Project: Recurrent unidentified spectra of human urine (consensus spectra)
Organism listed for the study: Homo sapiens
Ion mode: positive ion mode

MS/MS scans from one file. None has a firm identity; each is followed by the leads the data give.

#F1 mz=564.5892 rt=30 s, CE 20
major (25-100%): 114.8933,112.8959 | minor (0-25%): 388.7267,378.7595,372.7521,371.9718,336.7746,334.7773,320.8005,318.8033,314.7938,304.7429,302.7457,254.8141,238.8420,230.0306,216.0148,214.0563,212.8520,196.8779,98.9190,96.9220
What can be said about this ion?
Reads as inorganic or metal-containing ion.

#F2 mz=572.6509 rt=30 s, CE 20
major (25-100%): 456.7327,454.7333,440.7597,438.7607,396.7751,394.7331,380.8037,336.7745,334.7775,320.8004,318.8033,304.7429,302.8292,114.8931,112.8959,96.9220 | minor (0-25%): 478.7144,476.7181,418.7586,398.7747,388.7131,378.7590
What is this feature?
Reads as inorganic or metal-containing ion.

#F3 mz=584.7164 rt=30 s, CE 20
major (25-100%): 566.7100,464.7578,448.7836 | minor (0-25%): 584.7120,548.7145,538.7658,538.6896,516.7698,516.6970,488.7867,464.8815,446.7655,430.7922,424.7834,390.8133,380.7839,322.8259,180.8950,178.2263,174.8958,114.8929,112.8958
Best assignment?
Reads as inorganic or metal-containing ion.
